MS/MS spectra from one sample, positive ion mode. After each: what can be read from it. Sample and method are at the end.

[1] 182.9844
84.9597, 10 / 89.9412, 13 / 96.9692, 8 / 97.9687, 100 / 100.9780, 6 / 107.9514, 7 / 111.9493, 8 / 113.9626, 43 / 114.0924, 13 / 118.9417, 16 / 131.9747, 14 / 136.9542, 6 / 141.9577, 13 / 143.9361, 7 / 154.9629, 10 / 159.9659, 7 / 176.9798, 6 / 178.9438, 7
Reads as inorganic or metal-containing ion. Estimated probability 0.80. RT = 106 s

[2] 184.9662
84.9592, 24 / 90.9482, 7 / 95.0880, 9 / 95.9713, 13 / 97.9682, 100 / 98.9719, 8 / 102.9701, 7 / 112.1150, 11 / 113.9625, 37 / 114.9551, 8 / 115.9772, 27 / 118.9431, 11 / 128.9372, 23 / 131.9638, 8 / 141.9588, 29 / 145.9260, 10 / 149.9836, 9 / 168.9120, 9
Reads as inorganic or metal-containing ion. Estimated probability 0.65. RT = 119 s

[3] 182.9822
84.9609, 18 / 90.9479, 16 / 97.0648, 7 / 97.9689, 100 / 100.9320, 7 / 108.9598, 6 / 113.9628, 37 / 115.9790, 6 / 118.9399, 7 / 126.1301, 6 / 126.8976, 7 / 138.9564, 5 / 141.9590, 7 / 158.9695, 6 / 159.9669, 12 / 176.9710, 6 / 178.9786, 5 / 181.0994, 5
Reads as inorganic or metal-containing ion. Estimated probability 0.65. RT = 124 s

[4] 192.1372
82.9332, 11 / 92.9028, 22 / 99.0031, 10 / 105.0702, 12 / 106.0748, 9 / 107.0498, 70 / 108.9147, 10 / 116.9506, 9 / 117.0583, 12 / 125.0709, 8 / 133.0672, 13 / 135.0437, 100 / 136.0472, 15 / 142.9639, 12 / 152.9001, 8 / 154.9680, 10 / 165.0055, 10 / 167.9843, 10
Tentative composition C12H18NO+. A better scan would help confirm this. Much of the strong signal is not assigned to this ion. RT = 139 s

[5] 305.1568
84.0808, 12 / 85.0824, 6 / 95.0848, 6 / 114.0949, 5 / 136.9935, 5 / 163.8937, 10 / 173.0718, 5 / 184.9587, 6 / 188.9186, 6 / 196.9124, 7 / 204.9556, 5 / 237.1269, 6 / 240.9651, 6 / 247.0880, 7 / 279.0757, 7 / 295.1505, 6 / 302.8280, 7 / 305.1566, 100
By mass alone: 95.0848 C7H11+, 84.0808 C5H10N+. Formula: undetermined. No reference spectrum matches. RT = 143 s

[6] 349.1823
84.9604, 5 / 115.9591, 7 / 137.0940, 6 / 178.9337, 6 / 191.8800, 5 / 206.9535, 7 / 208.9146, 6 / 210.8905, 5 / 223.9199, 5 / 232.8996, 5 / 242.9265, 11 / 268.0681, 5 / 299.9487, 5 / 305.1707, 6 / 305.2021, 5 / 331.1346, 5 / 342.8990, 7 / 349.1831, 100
Tentative composition C18H23F2N4O+. A better scan would help confirm this. RT = 146 s

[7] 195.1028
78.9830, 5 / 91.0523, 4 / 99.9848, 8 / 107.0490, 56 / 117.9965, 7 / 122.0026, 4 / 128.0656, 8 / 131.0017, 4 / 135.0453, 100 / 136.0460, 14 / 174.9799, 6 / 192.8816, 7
Tentative composition C11H15O3+. A better scan would help confirm this. RT = 151 s

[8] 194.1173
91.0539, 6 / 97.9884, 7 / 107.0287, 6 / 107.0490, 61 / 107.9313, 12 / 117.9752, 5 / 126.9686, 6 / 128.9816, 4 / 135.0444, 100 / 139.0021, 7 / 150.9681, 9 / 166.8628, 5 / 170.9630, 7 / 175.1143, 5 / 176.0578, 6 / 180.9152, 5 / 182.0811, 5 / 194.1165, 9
Composition C11H16NO2+; not identified further. A better scan would help confirm this. Estimated probability 0.97. RT = 171 s.
Peaks:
194.1165 C11H16NO2+ precursor
135.0444 C8H7O2+ (loss of C3H9N)
107.0490 C7H7O+ (loss of C4H9NO)
91.0539 C7H7+

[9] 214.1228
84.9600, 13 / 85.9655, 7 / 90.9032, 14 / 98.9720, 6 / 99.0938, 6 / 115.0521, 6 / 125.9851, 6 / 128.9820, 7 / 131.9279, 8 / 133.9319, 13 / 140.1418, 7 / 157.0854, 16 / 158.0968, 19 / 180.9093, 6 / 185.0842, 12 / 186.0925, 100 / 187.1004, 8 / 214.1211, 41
Composition C14H16NO+; not identified further. A better scan would help confirm this. RT = 174 s

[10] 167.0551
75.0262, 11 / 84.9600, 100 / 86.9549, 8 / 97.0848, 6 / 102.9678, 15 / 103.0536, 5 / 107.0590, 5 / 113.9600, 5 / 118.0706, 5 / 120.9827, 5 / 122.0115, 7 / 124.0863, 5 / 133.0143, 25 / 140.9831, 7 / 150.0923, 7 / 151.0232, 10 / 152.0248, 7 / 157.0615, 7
Tentative composition C5H11O6+. A better scan would help confirm this. Much of the strong signal is not assigned to this ion. RT = 175 s

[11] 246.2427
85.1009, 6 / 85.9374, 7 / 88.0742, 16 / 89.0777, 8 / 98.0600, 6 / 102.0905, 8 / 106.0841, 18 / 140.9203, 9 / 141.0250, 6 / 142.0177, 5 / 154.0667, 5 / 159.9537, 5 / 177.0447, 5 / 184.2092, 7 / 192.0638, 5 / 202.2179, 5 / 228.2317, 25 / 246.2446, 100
Precursor loses H2O to 228.2317. By mass alone: 85.1009 C6H13+. Formula: undetermined. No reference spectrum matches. RT = 218 s

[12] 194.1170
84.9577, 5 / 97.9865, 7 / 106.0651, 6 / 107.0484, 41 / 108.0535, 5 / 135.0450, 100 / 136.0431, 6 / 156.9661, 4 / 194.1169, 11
Composition C11H16NO2+; not identified further. A better scan would help confirm this. Estimated probability 0.96. RT = 218 s.
Peaks:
194.1169 C11H16NO2+ precursor
135.0450 C8H7O2+ (loss of C3H9N)
107.0484 C7H7O+ (loss of C4H9NO)
106.0651 C7H8N+ (loss of C4H8O2)
Chance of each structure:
(4-carboxyphenyl)methyl-trimethylazanium, C[N+](C)(C)Cc1ccc(C(=O)O)cc1 as [M]+ 13%
2-phenyl-2-(trimethylazaniumyl)acetate, C[N+](C)(C)C(C(=O)[O-])c1ccccc1 as [M+H]+ 3%
C[N+](C)(C)CC(=O)c1ccc(O)cc1 as [M]+ (in silico) 3%
not listed 81%

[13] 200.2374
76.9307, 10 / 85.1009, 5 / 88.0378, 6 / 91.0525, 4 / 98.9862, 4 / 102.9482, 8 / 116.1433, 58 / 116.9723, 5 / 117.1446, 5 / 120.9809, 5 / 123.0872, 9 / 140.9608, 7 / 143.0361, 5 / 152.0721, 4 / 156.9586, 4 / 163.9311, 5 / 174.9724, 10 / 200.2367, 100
Tentative composition C13H30N+. Likely class: Organonitrogen compounds. Estimated probability 0.90. RT = 230 s.
Peaks:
200.2367 C13H30N+ precursor
116.1433 C7H18N+ (loss of C6H12)
85.1009 C6H13+

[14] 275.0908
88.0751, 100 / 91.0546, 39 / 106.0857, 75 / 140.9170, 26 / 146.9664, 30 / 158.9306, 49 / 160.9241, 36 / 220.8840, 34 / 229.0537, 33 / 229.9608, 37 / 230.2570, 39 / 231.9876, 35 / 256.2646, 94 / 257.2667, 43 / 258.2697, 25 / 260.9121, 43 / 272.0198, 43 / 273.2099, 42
By mass alone: 106.0857 C4H12NO2+, 91.0546 C7H7+, 88.0751 C4H10NO+. Formula: undetermined. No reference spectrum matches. RT = 267 s

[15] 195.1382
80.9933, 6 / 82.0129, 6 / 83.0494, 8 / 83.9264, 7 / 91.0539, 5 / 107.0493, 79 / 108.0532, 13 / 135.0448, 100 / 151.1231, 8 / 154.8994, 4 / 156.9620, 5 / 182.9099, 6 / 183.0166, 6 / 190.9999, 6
Tentative composition C12H19O2+. A better scan would help confirm this. Much of the strong signal is not assigned to this ion. RT = 280 s

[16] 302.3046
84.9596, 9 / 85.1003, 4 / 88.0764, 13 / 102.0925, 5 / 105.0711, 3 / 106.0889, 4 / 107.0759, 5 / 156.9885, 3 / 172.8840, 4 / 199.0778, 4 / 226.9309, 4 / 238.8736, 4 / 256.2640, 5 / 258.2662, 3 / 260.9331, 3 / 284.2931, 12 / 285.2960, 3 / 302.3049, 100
Composition C18H40NO2+; not identified further. RT = 305 s

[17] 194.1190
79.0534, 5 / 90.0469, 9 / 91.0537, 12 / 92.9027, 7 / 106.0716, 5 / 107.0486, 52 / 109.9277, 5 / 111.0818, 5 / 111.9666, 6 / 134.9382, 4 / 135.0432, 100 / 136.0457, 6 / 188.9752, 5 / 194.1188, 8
Formula: undetermined. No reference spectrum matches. RT = 309 s

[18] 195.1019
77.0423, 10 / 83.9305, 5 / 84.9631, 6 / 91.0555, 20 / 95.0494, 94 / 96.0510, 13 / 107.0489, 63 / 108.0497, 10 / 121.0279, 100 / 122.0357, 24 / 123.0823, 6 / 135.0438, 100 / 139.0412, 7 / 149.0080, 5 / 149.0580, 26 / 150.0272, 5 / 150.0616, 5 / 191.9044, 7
Likely formula C11H14O3 ([M+H]+, ion C11H15O3+). A better scan would help confirm this. Estimated probability 0.75. RT = 331 s.
Peaks:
135.0438 C8H7O2+ (loss of C3H8O)
122.0357 C7H6O2+•
121.0279 C7H5O2+ (loss of C4H10O)
107.0489 C7H7O+ (loss of C4H8O2)
95.0494 C6H7O+

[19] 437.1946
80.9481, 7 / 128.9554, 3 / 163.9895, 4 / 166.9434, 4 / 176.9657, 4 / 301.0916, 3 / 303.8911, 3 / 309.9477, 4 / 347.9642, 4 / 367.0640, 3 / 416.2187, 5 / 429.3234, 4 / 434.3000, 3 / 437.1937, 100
Tentative composition C24H30NaO6+. A better scan would help confirm this. RT = 332 s

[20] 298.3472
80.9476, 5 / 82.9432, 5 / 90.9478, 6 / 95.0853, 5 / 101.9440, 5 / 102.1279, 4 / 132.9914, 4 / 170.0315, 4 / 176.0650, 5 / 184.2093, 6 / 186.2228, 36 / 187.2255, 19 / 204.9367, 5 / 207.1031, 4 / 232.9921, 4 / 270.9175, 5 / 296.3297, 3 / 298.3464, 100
Tentative composition C20H44N+. RT = 349 s

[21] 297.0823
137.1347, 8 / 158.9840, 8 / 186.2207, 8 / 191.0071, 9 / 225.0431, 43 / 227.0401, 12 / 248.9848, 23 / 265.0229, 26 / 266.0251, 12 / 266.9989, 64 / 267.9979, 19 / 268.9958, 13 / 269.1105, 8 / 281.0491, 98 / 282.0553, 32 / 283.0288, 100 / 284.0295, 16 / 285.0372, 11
Reads as siloxane background ion. A better scan would help confirm this. Estimated probability 0.93. RT = 359 s

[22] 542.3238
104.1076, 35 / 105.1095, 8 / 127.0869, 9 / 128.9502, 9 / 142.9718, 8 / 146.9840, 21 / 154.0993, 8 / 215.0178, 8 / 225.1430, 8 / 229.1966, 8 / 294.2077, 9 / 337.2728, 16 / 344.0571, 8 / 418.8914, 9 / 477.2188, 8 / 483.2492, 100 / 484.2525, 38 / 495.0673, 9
Tentatively the lipid LPC 18:2 (C26H50NO7P, [M+Na]+). A better scan would help confirm this. Estimated probability 0.54. RT = 362 s.
Peaks:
483.2492 C23H41NaO7P+ (loss of C3H9N)
146.9840 C4H4O4P+
104.1076 C5H14NO+

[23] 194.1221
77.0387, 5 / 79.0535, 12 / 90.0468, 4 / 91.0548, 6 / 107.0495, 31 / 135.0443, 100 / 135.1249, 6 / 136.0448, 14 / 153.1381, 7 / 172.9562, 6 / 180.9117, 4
Formula: undetermined. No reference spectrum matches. RT = 366 s

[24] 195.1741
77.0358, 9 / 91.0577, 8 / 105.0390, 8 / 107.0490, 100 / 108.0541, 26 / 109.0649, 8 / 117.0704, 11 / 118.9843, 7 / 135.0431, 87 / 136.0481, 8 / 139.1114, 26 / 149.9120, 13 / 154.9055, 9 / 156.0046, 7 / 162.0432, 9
Likely formula C13H22O ([M+H]+, ion C13H23O+). RT = 372 s

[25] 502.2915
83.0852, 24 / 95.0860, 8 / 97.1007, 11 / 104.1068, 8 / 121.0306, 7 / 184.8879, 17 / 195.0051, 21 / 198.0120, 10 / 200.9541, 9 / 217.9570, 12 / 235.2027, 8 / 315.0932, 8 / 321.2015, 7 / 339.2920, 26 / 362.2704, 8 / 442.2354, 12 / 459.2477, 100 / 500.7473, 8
Tentatively the lipid LPE 18:1 (C23H46NO7P, [M+Na]+). Estimated probability 0.66. RT = 379 s.
Peaks:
459.2477 C21H41NaO7P+ (loss of C2H5N)
442.2354 C20H38NNaO6P+ (loss of C3H8O)
362.2704 C22H36NO3+
235.2027 C14H28NaO+
104.1068 C5H14NO+
97.1007 C7H13+
95.0860 C7H11+
83.0852 C6H11+

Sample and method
MS platform: maXis
Study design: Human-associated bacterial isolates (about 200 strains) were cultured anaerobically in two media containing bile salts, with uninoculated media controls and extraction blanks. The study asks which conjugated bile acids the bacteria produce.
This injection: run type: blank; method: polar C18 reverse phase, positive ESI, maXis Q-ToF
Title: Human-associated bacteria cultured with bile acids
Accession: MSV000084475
